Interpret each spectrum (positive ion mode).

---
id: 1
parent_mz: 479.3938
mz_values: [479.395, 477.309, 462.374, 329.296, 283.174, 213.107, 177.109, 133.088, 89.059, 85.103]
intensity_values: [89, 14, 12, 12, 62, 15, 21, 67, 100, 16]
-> Ion C26H55O7+, likely [M+H]+ of C26H54O7; structure open. tR 7.3 min.

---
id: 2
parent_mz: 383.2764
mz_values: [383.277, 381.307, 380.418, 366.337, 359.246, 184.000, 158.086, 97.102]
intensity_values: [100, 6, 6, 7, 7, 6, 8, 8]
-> Tentative composition C22H39O5+. This scan alone may not settle the call. tR 7.3 min.

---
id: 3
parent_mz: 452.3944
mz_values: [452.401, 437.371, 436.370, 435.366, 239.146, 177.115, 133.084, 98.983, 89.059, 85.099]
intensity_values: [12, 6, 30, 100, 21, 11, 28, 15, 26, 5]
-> Neutral losses: NH3 to 435.366. Ion C24H54NO6+, likely [M+NH4]+ of C24H50O6; structure open. Class: Organooxygen compounds. This scan alone may not settle the call. tR 7.3 min.
Structure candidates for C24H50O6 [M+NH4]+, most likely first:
  CCCCCCCCCCCCCCOCCOCCOCCOCCOCCO (0.47)
  none of these (0.53)

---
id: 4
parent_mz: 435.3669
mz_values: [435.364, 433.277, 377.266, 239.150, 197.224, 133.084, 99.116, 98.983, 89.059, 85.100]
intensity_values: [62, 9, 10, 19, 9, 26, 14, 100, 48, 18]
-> By mass alone: 99.116 C7H15+, 89.059 C4H9O2+, 85.100 C6H13+. tR 7.4 min.

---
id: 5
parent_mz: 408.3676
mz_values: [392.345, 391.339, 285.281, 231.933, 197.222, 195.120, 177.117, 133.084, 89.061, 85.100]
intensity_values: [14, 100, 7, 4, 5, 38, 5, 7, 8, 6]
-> Neutral losses: NH3 to 391.339. Tentative composition C22H50NO5+. This scan alone may not settle the call. tR 7.4 min.
Structure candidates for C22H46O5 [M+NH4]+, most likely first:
  2-[2-[2-(2-tetradecoxyethoxy)ethoxy]ethoxy]ethanol, CCCCCCCCCCCCCCOCCOCCOCCOCCO (0.24)
  none of these (0.76)

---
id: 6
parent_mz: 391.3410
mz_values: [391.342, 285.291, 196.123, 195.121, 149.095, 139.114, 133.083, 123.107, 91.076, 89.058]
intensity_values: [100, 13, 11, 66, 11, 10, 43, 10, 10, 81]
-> Ion C22H47O5+, likely [M+H]+ of C22H46O5; structure open. This scan alone may not settle the call. tR 7.4 min.
Structure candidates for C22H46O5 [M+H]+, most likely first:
  2-[2-[2-(2-tetradecoxyethoxy)ethoxy]ethoxy]ethanol, CCCCCCCCCCCCCCOCCOCCOCCOCCO (0.33)
  2-[2-[2-(2-tetradecan-6-yloxyethoxy)ethoxy]ethoxy]ethanol, CCCCCCCCC(CCCCC)OCCOCCOCCOCCO (0.04)
  none of these (0.63)

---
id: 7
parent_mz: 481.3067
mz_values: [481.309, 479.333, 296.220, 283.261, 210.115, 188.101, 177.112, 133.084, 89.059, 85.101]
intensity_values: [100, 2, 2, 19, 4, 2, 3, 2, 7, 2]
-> Tentative composition C29H46KO3+. This ion alone may not settle the call. tR 7.4 min.

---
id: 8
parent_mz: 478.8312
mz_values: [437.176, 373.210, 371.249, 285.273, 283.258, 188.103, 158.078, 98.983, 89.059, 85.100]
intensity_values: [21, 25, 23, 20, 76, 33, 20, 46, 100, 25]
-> By mass alone: 89.059 C4H9O2+, 85.100 C6H13+. tR 7.4 min.

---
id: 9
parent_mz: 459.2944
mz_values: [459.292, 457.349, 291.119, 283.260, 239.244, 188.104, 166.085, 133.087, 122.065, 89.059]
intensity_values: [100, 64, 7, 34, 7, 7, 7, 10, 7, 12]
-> Neutral losses: C6H8O6 to 283.260. Tentative composition C24H43O8+. This scan alone may not settle the call. tR 7.4 min.

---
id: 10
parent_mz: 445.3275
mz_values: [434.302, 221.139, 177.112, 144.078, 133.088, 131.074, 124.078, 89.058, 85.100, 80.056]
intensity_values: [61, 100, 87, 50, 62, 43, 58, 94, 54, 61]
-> By mass alone: 85.100 C6H13+. tR 7.4 min.

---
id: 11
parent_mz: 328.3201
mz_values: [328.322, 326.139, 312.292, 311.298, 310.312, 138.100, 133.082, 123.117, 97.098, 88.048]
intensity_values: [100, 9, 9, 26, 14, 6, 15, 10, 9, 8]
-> Composition C20H42NO2+; not identified further. tR 7.4 min.

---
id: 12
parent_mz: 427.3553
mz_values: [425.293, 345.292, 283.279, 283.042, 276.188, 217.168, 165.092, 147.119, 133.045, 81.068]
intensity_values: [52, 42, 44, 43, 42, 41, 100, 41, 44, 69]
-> Composition C29H47O2+; not identified further. This scan alone may not settle the call. tR 7.5 min.

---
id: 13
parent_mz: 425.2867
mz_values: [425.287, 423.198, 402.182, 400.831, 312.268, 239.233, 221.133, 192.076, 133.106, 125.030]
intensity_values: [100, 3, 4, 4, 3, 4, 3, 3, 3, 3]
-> Tentative composition C22H42NaO6+. This scan alone may not settle the call. tR 7.5 min.

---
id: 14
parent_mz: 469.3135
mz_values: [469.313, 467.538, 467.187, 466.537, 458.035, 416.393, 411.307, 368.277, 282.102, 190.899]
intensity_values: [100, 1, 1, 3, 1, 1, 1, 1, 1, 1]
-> Tentative composition C26H45O7+. This scan alone may not settle the call. tR 7.5 min.

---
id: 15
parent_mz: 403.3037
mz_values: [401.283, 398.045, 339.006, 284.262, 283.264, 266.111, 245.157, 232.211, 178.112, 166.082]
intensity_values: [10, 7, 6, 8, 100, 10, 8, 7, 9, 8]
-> Tentative composition C22H43O6+. This scan alone may not settle the call. tR 7.5 min.
Structure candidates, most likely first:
  Span 40, CCCCCCCCCCCCCCCC(=O)OCC(O)C1OCC(O)C1O as [M+H]+ (0.14)
  2-[2-(2-hexadecanoyloxyethoxy)ethoxy]acetic acid, CCCCCCCCCCCCCCCC(=O)OCCOCCOCC(=O)O as [M+H]+ (0.05)
  2,3,4,5,6-pentahydroxyhexyl hexadecanoate, CCCCCCCCCCCCCCCC(=O)OCC(O)C(O)C(O)C(O)CO as [M+H-H2O]+ (0.03)
  none of these (0.78)

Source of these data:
Organism or sample type: Homo sapiens
MS platform: maXis
Preparation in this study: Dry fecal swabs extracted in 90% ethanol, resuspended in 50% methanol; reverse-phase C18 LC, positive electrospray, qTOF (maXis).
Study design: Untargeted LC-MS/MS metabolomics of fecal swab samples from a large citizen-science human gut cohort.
Material: feces
Clinical group: unhealthy (not otherwise specified)
Extract: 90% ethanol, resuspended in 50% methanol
Project: AmericanGut3K dataset
Accession: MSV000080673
